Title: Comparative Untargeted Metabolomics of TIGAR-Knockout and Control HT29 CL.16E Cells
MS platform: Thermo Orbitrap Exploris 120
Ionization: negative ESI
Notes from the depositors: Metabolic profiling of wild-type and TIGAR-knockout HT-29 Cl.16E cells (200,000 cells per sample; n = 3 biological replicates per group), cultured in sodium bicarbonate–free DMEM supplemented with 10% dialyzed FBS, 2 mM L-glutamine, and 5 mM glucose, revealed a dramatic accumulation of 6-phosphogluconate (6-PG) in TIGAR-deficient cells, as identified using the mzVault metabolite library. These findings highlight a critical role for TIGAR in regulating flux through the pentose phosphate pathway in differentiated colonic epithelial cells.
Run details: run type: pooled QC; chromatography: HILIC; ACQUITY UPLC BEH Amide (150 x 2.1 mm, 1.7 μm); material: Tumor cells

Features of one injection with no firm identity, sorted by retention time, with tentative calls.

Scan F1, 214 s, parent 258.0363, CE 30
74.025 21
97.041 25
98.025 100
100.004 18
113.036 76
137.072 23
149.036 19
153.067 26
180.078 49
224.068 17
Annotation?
Fragments with one fitting formula: 113.036 C4H5N2O2-, 100.004 C3H2NO3-, 98.025 C4H4NO2-, 97.041 C4H5N2O-, 74.025 C2H4NO2-. No formula scored well. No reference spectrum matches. The spectrum may be mixed.

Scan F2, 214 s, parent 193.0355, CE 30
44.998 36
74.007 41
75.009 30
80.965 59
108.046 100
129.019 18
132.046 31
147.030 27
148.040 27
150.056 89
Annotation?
Tentative composition C6H9O7-. Much of the strong signal is not assigned to this ion.

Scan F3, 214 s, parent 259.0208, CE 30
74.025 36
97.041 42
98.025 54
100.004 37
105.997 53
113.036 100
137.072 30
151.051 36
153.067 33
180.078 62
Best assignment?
Fragments with one fitting formula: 113.036 C4H5N2O2-, 100.004 C3H2NO3-, 98.025 C4H4NO2-, 97.041 C4H5N2O-, 74.025 C2H4NO2-. No formula scored well. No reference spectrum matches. The spectrum may be mixed.

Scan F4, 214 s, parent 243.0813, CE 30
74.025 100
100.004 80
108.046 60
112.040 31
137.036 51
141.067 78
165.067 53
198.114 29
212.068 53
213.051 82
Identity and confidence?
Tentative composition C9H12N3O5-. The selected precursor is its M+1 isotope peak. Confidence 0.70. The spectrum may be mixed.

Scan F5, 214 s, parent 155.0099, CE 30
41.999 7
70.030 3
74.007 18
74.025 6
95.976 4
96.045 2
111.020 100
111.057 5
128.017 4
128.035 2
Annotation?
Losses from the precursor: CO2 to 111.020. Fragments with one fitting formula: 111.020 C4H3N2O2-. No formula scored well. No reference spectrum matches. The spectrum may be mixed.

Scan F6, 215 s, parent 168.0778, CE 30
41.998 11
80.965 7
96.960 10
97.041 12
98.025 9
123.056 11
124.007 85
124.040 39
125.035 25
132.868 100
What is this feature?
The ion is C7H10N3O2-. This scan alone may not settle the call. Much of the strong signal is not assigned to this ion. The spectrum may be mixed.

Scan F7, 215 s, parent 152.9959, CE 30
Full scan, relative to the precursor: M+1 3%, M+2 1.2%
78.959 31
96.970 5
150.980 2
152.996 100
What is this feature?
Reads as inorganic or metal-containing ion. Confidence 0.80.

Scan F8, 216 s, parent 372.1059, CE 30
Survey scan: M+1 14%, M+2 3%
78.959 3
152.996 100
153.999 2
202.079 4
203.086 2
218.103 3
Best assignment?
Formula candidates: C12H23NO10P- 0.59. Top candidate: [M-H]- of C12H24NO10P. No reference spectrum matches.
